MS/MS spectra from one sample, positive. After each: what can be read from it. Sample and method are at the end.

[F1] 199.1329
[69.0700,81.1] C5H9+; [81.0699,21.6] C6H9+; [83.0856,19.7] C6H11+; [93.0700,24.5] C7H9+; [95.0856,24.3] C7H11+; [97.1013,25.1] C7H13+
[107.0856,26.7] C8H11+ (loss of C3H8O3); [111.0441,56.6] C6H7O2+ (loss of C5H12O); [111.1169,65.2] C8H15+ (loss of C3H4O3); [121.1012,71.7] C9H13+ (loss of C2H6O3); [125.0962,23.2] C8H13O+ (loss of C3H6O2); [135.1169,21.7] C10H15+ (loss of CH2O2 + H2O)
[139.1118,84.5] C9H15O+ (loss of C2H4O2); [158.1540,100.0]; [163.1481,22.5]; [167.1067,65.0] C10H15O2+ (loss of CH4O); [181.1224,54.1] C11H17O2+ (loss of H2O); [199.1329,22.5] C11H19O3+ (precursor)
Interpretation: Ion formula C11H19O3+; adduct and structure open. Confidence 1.00. Retention time: 1008 s.

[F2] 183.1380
[71.0492,13.8] C4H7O+; [81.0699,17.7] C6H9+; [83.0856,7.8] C6H11+; [85.1012,10.1] C6H13+ (loss of C5H6O2); [95.0856,38.7] C7H11+ (loss of C4H8O2); [105.0336,42.7]
[105.0700,7.8] C8H9+ (loss of C3H10O2); [109.0649,8.2] C7H9O+ (loss of C4H10O); [109.1012,17.4] C8H13+ (loss of C3H6O2); [113.0961,13.3] C7H13O+ (loss of C4H6O); [123.0805,30.1] C8H11O+ (loss of C3H8O); [123.1168,18.8] C9H15+ (loss of C2H4O2)
[137.1326,9.9] C10H17+ (loss of CH2O2); [151.0755,14.4]; [155.1431,100.0] C10H19O+ (loss of CO); [165.0911,6.9]; [165.1276,8.1] C11H17O+ (loss of H2O); [183.1380,14.9] C11H19O2+ (precursor)
Interpretation: Likely formula C11H18O2 ([M+H]+, ion C11H19O2+). Confidence 0.79. Retention time: 1032 s.

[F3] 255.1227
[107.0855,3.6]; [111.0442,3.5]; [115.0391,29.5] C5H7O3+; [121.1011,3.0]; [135.0806,2.8]; [139.0392,2.9]
[149.0963,7.6] C10H13O+; [167.0341,5.0] C8H7O4+ (loss of C5H12O); [167.1068,17.8] C10H15O2+ (loss of C3H4O3); [177.0911,9.1] C11H13O2+ (loss of C2H6O3); [177.1277,2.9]; [195.1018,100.0] C11H15O3+ (loss of C2H4O2)
[195.1379,8.7]; [199.1331,4.5] C11H19O3+ (loss of C2O2); [223.0966,22.7] C12H15O4+ (loss of CH4O); [227.1279,13.7] C12H19O4+ (loss of CO); [237.1487,3.4]; [255.1227,6.6] C13H19O5+ (precursor)
Interpretation: Likely formula C13H18O5 ([M+H]+, ion C13H19O5+). Confidence 0.87. Retention time: 1035 s.

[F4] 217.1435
[69.0700,36.0] C5H9+; [97.1013,11.0] C7H13+; [107.0856,14.8] C8H11+; [111.0441,18.7] C6H7O2+; [111.1169,66.4] C8H15+; [121.1012,27.7] C9H13+ (loss of C2H8O4)
[129.0546,9.6] C6H9O3+ (loss of C5H12O); [139.1118,100.0] C9H15O+ (loss of C2H6O3); [149.0962,26.7] C10H13O+ (loss of CH8O3); [155.0703,37.0] C8H11O3+ (loss of C3H10O); [157.1013,10.4]; [167.1067,15.6] C10H15O2+ (loss of CH6O2)
[171.1169,9.3]; [171.1380,40.0] C10H19O2+ (loss of CH2O2); [173.0810,48.0] C8H13O4+ (loss of C3H8); [185.1173,10.6] C10H17O3+ (loss of CH4O); [189.1273,8.2]; [217.1436,27.1] C11H21O4+ (precursor)
Interpretation: Tentatively 10-Methoxy-10-oxodecanoic acid, COC(=O)CCCCCCCCC(=O)O or a related isomer (C11H20O4, [M+H]+). Confidence 0.68. Retention time: 978 s.
Possible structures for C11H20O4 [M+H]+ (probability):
  10-Methoxy-10-oxodecanoic acid, COC(=O)CCCCCCCCC(=O)O: 16%
  Undecanedioic acid, O=C(O)CCCCCCCCCC(=O)O: 5%
  something else: 79%

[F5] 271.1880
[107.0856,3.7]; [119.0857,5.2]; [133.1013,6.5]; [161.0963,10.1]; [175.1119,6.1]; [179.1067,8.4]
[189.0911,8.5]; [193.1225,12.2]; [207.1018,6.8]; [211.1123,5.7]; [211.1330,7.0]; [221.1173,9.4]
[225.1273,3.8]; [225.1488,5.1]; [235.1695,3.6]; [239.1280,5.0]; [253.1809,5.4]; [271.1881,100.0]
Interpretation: Best ion formula, uncertain: C13H28NaO4+. This ion alone may not settle the call. Retention time: 1019 s.

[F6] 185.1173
[57.0338,59.4] C3H5O+; [67.0544,31.2] C5H7+; [69.0700,35.7] C5H9+; [71.0492,28.6] C4H7O+; [81.0700,22.1] C6H9+; [83.0492,41.4] C5H7O+
[83.0856,26.4] C6H11+; [85.0648,41.2] C5H9O+; [93.0700,27.7] C7H9+ (loss of C3H8O3); [95.0856,61.4] C7H11+ (loss of C3H6O3); [107.0856,39.6] C8H11+ (loss of C2H6O3); [109.1013,100.0] C8H13+ (loss of C2H4O3)
[121.1012,29.7] C9H13+ (loss of CH2O2 + H2O); [125.0962,21.9] C8H13O+ (loss of C2H4O2); [149.1326,59.3]; [153.0911,95.6] C9H13O2+ (loss of CH4O); [153.1275,21.9]; [167.1432,84.4]
Interpretation: Likely formula C10H16O3 ([M+H]+, ion C10H17O3+). Confidence 0.88. Retention time: 982 s.

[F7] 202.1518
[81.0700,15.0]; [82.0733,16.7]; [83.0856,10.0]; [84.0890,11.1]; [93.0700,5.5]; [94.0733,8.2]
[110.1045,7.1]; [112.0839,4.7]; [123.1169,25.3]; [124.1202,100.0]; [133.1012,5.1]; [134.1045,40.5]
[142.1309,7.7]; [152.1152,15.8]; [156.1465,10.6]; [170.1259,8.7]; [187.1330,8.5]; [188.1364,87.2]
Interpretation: Ion formula C11H21O3+; adduct and structure open. What was isolated is the M+1 isotope of that ion. Retention time: 1032 s.

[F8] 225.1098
[95.0856,12.8] C7H11+; [109.1012,27.6] C8H13+; [133.1013,20.9] C10H13+ (loss of H5NaO4); [143.0259,23.2]; [147.0805,12.1] C10H11O+ (loss of H7NaO3); [147.1170,31.8]
[151.1118,42.0] C10H15O+ (loss of H3NaO3); [161.1325,12.0]; [165.0912,21.3] C10H13O2+ (loss of H5NaO2); [165.1275,25.5]; [169.0415,12.9]; [171.1169,16.0]
[175.1118,13.5]; [189.1275,28.8]; [193.0861,12.4]; [193.1224,32.1]; [207.1381,29.8]; [225.1106,100.0] C10H18NaO4+ (precursor)
Interpretation: Likely formula C10H18O4 ([M+Na]+, ion C10H18NaO4+). Confidence 0.72. Retention time: 1016 s.

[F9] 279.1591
[57.0702,5.2] C4H9+; [149.0235,100.0] C8H5O3+; [159.0805,4.6] C11H11O+; [159.1169,4.1] C12H15+; [173.0962,4.5] C12H13O+; [191.1069,5.0] C12H15O2+ (loss of C4H8O2)
[201.0913,5.1] C13H13O2+ (loss of C3H10O2); [201.1276,4.9] C14H17O+ (loss of C2H6O3); [205.0861,5.5] C12H13O3+ (loss of C4H10O); [205.1223,4.0]; [219.1018,7.8] C13H15O3+ (loss of C3H8O); [219.1382,6.6] C14H19O2+ (loss of C2H4O2)
[233.1177,3.9]; [233.1538,6.0] C15H21O2+ (loss of CH2O2); [247.0966,5.4]; [247.1332,5.7] C15H19O3+ (loss of CH4O); [261.1490,7.0] C16H21O3+ (loss of H2O); [279.1592,17.1] C16H23O4+ (precursor)
Interpretation: Tentatively Dibutyl phthalate, CCCCOC(=O)c1ccccc1C(=O)OCCCC or a related isomer (C16H22O4, [M+H]+). Likely class: Benzene and substituted derivatives. Confidence 0.61. Retention time: 958 s.
Possible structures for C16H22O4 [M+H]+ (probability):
  Dibutyl phthalate, CCCCOC(=O)c1ccccc1C(=O)OCCCC: 61%
  Diisobutyl phthalate, CC(C)COC(=O)c1ccccc1C(=O)OCC(C)C: 9%
  di-sec-butyl phthalate, CCC(C)OC(=O)c1ccccc1C(=O)OC(C)CC: 4%
  something else: 26%

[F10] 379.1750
[227.1063,37.5] C15H15O2+; [241.1225,43.6] C16H17O2+; [255.1379,43.7] C17H19O2+; [259.1331,42.5] C16H19O3+; [273.1487,43.1] C17H21O3+; [283.1331,43.2] C18H19O3+ (loss of C2H8O4)
[287.1278,36.6] C17H19O4+ (loss of C3H8O3); [301.1433,83.2] C18H21O4+ (loss of C2H6O3); [305.1385,33.8] C17H21O5+ (loss of C3H6O2); [315.1589,47.5] C19H23O4+ (loss of CH2O2 + H2O); [319.1532,59.5]; [329.1387,38.3] C19H21O5+ (loss of CH6O2)
[333.1689,48.9] C19H25O5+ (loss of CH2O2); [343.1538,38.8] C20H23O5+ (loss of 2 H2O); [347.1487,54.4] C19H23O6+ (loss of CH4O); [361.1641,79.4] C20H25O6+ (loss of H2O); [361.2014,35.9]; [379.1734,100.0] C20H27O7+ (precursor)
Interpretation: Likely formula C20H26O7 ([M+H]+, ion C20H27O7+). Confidence 0.86. Retention time: 970 s.

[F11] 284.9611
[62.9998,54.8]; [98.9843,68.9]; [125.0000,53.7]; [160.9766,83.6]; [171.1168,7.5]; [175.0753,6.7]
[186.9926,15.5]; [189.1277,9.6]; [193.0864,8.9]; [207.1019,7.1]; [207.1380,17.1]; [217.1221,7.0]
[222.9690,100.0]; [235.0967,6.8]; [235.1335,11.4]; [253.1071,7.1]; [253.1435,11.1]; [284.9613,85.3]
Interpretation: [M+H]+ of C6H12Cl3O4P, probably Tris(2-chloroethyl) phosphate, O=P(OCCCl)(OCCCl)OCCCl. Likely class: Organic phosphoric acids and derivatives. Confidence 0.72. Retention time: 953 s.
Possible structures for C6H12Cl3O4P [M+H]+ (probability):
  Tris(2-chloroethyl) phosphate, O=P(OCCCl)(OCCCl)OCCCl: 72%
  something else: 28%

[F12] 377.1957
[257.1167,32.2] C16H17O3+; [257.1532,32.1] C17H21O2+; [271.1331,46.4] C17H19O3+; [285.1488,43.2] C18H21O3+ (loss of C3H8O3); [299.1277,48.1] C18H19O4+ (loss of C3H10O2); [299.1642,49.7] C19H23O3+ (loss of C2H6O3)
[313.1791,37.1] C20H25O3+ (loss of CH2O2 + H2O); [317.1378,41.3] C18H21O5+ (loss of C3H8O); [317.1744,47.2] C19H25O4+ (loss of C2H4O2); [327.1587,47.4] C20H23O4+ (loss of CH6O2); [331.1541,47.5] C19H23O5+ (loss of C2H6O); [331.1899,40.0] C20H27O4+ (loss of CH2O2)
[341.1748,31.9] C21H25O4+ (loss of 2 H2O); [345.1335,44.2]; [345.1694,58.1] C20H25O5+ (loss of CH4O); [359.1486,52.3]; [359.1852,100.0] C21H27O5+ (loss of H2O); [377.1953,98.1] C21H29O6+ (precursor)
Interpretation: Likely formula C21H28O6 ([M+H]+, ion C21H29O6+). Confidence 0.83. Retention time: 992 s.
Possible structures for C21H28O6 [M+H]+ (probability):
  COC1=C(C)C2CC(=O)OC3CC4C(C)CC(=O)C(O)C4(C)C(C1=O)C32C: 6%
  COC1=CC(C)C2CC3OC(=O)CC4C(C)C(=O)C(O)C(C2(C)C1=O)C34C: 5%
  something else: 89%

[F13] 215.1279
[81.0699,15.6] C6H9+; [95.0856,24.9] C7H11+; [107.0856,16.2] C8H11+; [109.1013,71.5] C8H13+; [119.0856,25.8] C9H11+ (loss of C2H8O4); [123.0805,17.5] C8H11O+ (loss of C3H8O3)
[127.1118,26.6] C8H15O+ (loss of C3H4O3); [133.1013,77.3] C10H13+ (loss of CH6O4); [137.0963,30.0] C9H13O+ (loss of C2H6O3); [151.1119,84.6] C10H15O+ (loss of CH2O2 + H2O); [151.1483,61.7]; [155.1067,16.8] C9H15O2+ (loss of C2H4O2)
[161.0962,27.1] C11H13O+ (loss of 3 H2O); [169.1224,22.0] C10H17O2+ (loss of CH2O2); [179.1068,51.9] C11H15O2+ (loss of 2 H2O); [183.0442,85.7]; [197.1173,98.9] C11H17O3+ (loss of H2O); [215.1281,100.0] C11H19O4+ (precursor)
Interpretation: Likely formula C11H18O4 ([M+H]+, ion C11H19O4+). Confidence 0.86. Retention time: 1001 s.

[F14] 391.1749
[149.0235,66.3] C8H5O3+; [211.1122,20.3] C15H15O+; [253.1222,20.6] C17H17O2+; [285.1488,24.5] C18H21O3+; [299.1280,24.6] C18H19O4+ (loss of C3H8O3); [299.1651,22.0] C19H23O3+ (loss of C2H4O4)
[313.1437,39.5] C19H21O4+ (loss of C2H6O3); [327.1596,27.6] C20H23O4+ (loss of CH2O2 + H2O); [331.1177,20.0] C18H19O6+ (loss of C3H8O); [331.1531,40.6]; [341.1377,22.6] C20H21O5+ (loss of CH6O2); [345.1692,36.6] C20H25O5+ (loss of CH2O2)
[355.1543,24.8] C21H23O5+ (loss of 2 H2O); [359.1486,34.3] C20H23O6+ (loss of CH4O); [373.1277,21.4]; [373.1634,51.7]; [373.2017,25.2]; [391.1747,100.0] C21H27O7+ (precursor)
Interpretation: Likely formula C21H26O7 ([M+H]+, ion C21H27O7+). Confidence 0.83. Retention time: 957 s.
Possible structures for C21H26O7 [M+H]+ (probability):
  COC1=CC(O)C2CC3OC(=O)CC4C(C)=C(OC)C(=O)C(C2(C)C1=O)C34C: 8%
  Salvinorin B, COC(=O)C1CC(O)C(=O)C2C1(C)CCC1C(=O)OC(c3ccoc3)CC12C: 6%
  something else: 86%

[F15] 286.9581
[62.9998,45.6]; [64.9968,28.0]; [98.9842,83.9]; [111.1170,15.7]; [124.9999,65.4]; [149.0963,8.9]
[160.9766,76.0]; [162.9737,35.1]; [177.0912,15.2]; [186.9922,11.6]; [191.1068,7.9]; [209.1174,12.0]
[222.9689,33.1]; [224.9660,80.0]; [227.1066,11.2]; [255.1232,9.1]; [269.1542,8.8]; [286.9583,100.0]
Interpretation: Tentatively Tris(2-chloroethyl) phosphate, O=P(OCCCl)(OCCCl)OCCCl (C6H12Cl3O4P, [M+H]+). What was isolated is the M+2 isotope of that ion. Confidence 0.55. Retention time: 953 s.

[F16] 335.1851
[215.1068,39.3] C14H15O2+; [220.9395,100.0]; [229.1228,43.7] C15H17O2+; [243.0653,41.6]; [243.1380,37.2] C16H19O2+ (loss of C3H8O3); [257.1172,45.9] C16H17O3+ (loss of C3H10O2)
[257.1542,40.7] C17H21O2+ (loss of C2H6O3); [271.1695,35.7] C18H23O2+ (loss of CH2O2 + H2O); [274.9865,65.2]; [275.1281,53.8] C16H19O4+ (loss of C3H8O); [275.1636,34.5] C17H23O3+ (loss of C2H4O2); [289.1433,54.7] C17H21O4+ (loss of C2H6O)
[289.1797,38.1] C18H25O3+ (loss of CH2O2); [303.1585,39.2] C18H23O4+ (loss of CH4O); [317.1383,45.1]; [317.1746,66.6] C19H25O4+ (loss of H2O); [320.9922,63.5]; [335.1837,91.7] C19H27O5+ (precursor)
Interpretation: Best ion formula, uncertain: C19H27O5+. Confidence 0.82. Retention time: 989 s.

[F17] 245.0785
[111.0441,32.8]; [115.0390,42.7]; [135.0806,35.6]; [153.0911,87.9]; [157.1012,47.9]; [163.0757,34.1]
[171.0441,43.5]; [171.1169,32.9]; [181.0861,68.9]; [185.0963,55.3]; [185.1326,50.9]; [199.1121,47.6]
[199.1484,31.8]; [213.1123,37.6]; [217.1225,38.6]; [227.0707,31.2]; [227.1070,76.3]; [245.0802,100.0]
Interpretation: Best ion formula, uncertain: C12H14NaO4+. This ion alone may not settle the call. Retention time: 995 s.

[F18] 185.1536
[69.0700,41.3] C5H9+; [81.0700,29.7] C6H9+; [83.0856,35.4] C6H11+; [93.0700,51.6] C7H9+ (loss of C4H12O2); [97.0285,27.6]; [97.1013,31.6] C7H13+ (loss of C4H8O2)
[107.0856,60.2] C8H11+ (loss of C3H10O2); [109.1013,59.0] C8H13+ (loss of C3H8O2); [111.0805,26.7] C7H11O+ (loss of C4H10O); [121.1013,78.6] C9H13+ (loss of C2H8O2); [125.0962,40.9] C8H13O+ (loss of C3H8O); [131.0857,47.8]
[139.1119,32.9] C9H15O+ (loss of C2H6O); [149.0963,100.0]; [149.1326,61.3] C11H17+ (loss of 2 H2O); [153.0912,42.0]; [167.1068,66.5]; [185.1538,83.3] C11H21O2+ (precursor)
Interpretation: Ion formula C11H21O2+; adduct and structure open. Confidence 1.00. Retention time: 973 s.

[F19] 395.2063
[73.0648,69.6] C4H9O+; [145.0861,100.0] C7H13O3+; [215.1071,40.9] C14H15O2+; [229.1228,41.8] C15H17O2+; [257.1174,45.0]; [271.1329,41.1]
[285.1124,40.5]; [289.1444,41.7] C17H21O4+; [317.1388,56.4] C18H21O5+ (loss of C3H10O2); [335.1479,48.6]; [345.1329,58.1]; [345.1690,49.2] C20H25O5+ (loss of CH6O2)
[349.1642,42.9] C19H25O6+ (loss of C2H6O); [359.1857,40.6] C21H27O5+ (loss of 2 H2O); [363.1435,46.0]; [363.1806,39.8] C20H27O6+ (loss of CH4O); [377.1586,42.7]; [377.1961,52.8] C21H29O6+ (loss of H2O)
Interpretation: Likely formula C21H30O7 ([M+H]+, ion C21H31O7+). Confidence 0.86. Retention time: 984 s.

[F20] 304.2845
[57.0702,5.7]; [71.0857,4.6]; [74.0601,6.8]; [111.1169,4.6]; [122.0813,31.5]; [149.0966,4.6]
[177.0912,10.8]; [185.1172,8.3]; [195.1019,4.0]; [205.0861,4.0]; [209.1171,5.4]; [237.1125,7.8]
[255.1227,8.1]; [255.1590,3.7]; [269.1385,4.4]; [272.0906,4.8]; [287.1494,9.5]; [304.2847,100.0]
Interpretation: Best ion formula, uncertain: C17H38NO3+. Retention time: 958 s.

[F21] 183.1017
[81.0699,31.8] C6H9+; [95.0856,56.1] C7H11+ (loss of C3H4O3); [105.0336,80.2] C7H5O+ (loss of C3H10O2); [105.0699,13.9] C8H9+ (loss of C2H6O3); [107.0856,10.8] C8H11+ (loss of C2H4O3); [109.0649,65.6] C7H9O+ (loss of C3H6O2)
[109.1013,18.9] C8H13+ (loss of C2H2O3); [121.1013,8.9] C9H13+ (loss of CH2O3); [123.0805,92.9] C8H11O+ (loss of C2H4O2); [123.1169,34.3]; [137.0962,8.7] C9H13O+ (loss of CH2O2); [137.1326,80.2]
[141.0911,25.0] C8H13O2+ (loss of C2H2O); [147.1170,14.2]; [151.0755,19.6] C9H11O2+ (loss of CH4O); [165.0912,12.9] C10H13O2+ (loss of H2O); [165.1275,100.0]; [183.1018,26.4] C10H15O3+ (precursor)
Interpretation: Ion formula C10H15O3+; adduct and structure open. Confidence 1.00. Retention time: 1021 s.

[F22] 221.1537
[111.0805,23.6] C7H11O+; [123.0805,47.4] C8H11O+ (loss of C6H10O); [133.1013,32.9] C10H13+ (loss of C4H8O2); [135.0806,32.3] C9H11O+ (loss of C5H10O); [137.0962,23.3] C9H13O+ (loss of C5H8O); [153.0912,42.7] C9H13O2+ (loss of C5H8)
[161.0599,100.0]; [161.0962,65.9] C11H13O+ (loss of C3H8O); [165.0912,27.3] C10H13O2+ (loss of C4H8); [175.0757,27.3]; [175.1119,39.6] C12H15O+ (loss of C2H6O); [175.1482,24.6] C13H19+ (loss of CH2O2)
[189.0547,31.7]; [193.1589,31.4] C13H21O+ (loss of CO); [203.0706,24.2]; [203.1068,30.9]; [203.1433,25.4] C14H19O+ (loss of H2O); [221.1537,72.3] C14H21O2+ (precursor)
Interpretation: Ion formula C14H21O2+; adduct and structure open. Confidence 1.00. Retention time: 986 s.

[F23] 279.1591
[57.0702,5.5] C4H9+; [149.0235,100.0] C8H5O3+; [159.1171,3.6]; [163.0754,3.9]; [167.0342,3.4]; [173.0963,4.2] C12H13O+
[187.1118,5.0] C13H15O+ (loss of C3H8O3); [191.1069,3.1]; [201.1277,4.5] C14H17O+ (loss of C2H6O3); [205.0862,5.2] C12H13O3+ (loss of C4H10O); [205.1228,4.5] C13H17O2+ (loss of C3H6O2); [219.1019,6.0] C13H15O3+ (loss of C3H8O)
[219.1382,8.3] C14H19O2+ (loss of C2H4O2); [233.1539,6.0] C15H21O2+ (loss of CH2O2); [247.0966,4.7]; [247.1330,7.8] C15H19O3+ (loss of CH4O); [261.1489,7.7] C16H21O3+ (loss of H2O); [279.1585,18.9] C16H23O4+ (precursor)
Interpretation: Likely formula C16H22O4 ([M+H]+, ion C16H23O4+). Likely class: Benzene and substituted derivatives. Confidence 1.00. Retention time: 1022 s.
Possible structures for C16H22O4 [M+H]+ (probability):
  Dibutyl phthalate, CCCCOC(=O)c1ccccc1C(=O)OCCCC: 30%
  Diisobutyl phthalate, CC(C)COC(=O)c1ccccc1C(=O)OCC(C)C: 8%
  Octyl hydrogen phthalate, CCCCCCCCOC(=O)c1ccccc1C(=O)O: 5%
  di-sec-butyl phthalate, CCC(C)OC(=O)c1ccccc1C(=O)OC(C)CC: 4%
  something else: 53%

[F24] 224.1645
[108.0889,1.7]; [138.0912,1.8]; [149.0234,7.0]; [150.0268,12.6]; [150.0914,1.9]; [152.1072,1.9]
[163.0992,1.6]; [164.1071,9.9] C10H14NO+ (loss of C3H8O); [164.1151,1.8]; [178.0580,1.6]; [178.1227,2.6] C11H16NO+ (loss of C2H6O); [192.0735,1.4]
[192.1100,3.2]; [206.1255,1.5]; [206.1541,52.1] C13H20NO+ (loss of H2O); [208.0332,1.5]; [217.9672,1.7]; [224.1646,100.0] C13H22NO2+ (precursor)
Interpretation: Likely formula C13H21NO2 ([M+H]+, ion C13H22NO2+). This scan alone may not settle the call. Confidence 0.81. Retention time: 1012 s.

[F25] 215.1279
[69.0700,11.5] C5H9+; [73.0649,11.6] C4H9O+; [81.0700,9.8] C6H9+; [95.0856,48.4] C7H11+; [109.1012,51.5] C8H13+; [111.1168,13.8] C8H15+
[119.0856,39.5] C9H11+ (loss of C2H8O4); [123.0805,11.9] C8H11O+ (loss of C3H8O3); [127.1118,17.7] C8H15O+ (loss of C3H4O3); [137.0962,56.6] C9H13O+ (loss of C2H6O3); [147.0804,7.2] C10H11O+ (loss of CH8O3); [151.1482,100.0]
[165.0910,30.1] C10H13O2+ (loss of CH6O2); [169.1223,9.4] C10H17O2+ (loss of CH2O2); [169.1588,8.5]; [179.1067,11.2] C11H15O2+ (loss of 2 H2O); [183.1017,16.7] C10H15O3+ (loss of CH4O); [197.1173,58.7] C11H17O3+ (loss of H2O)
Interpretation: Ion formula C11H19O4+; adduct and structure open. Confidence 1.00. Retention time: 980 s.

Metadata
Listed for the study as a whole: Synechococcus, environmental samples
Acquired on: Q Exactive HF
Study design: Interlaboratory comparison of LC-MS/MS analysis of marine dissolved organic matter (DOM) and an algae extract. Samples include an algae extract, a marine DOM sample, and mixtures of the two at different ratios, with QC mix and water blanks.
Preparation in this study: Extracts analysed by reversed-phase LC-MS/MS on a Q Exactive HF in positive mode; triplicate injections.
Material: marine dissolved organic matter
Method: positive mode LC-MS/MS, Q Exactive HF
Dataset: DOM Interlab-LCMS 2021 - Lab24
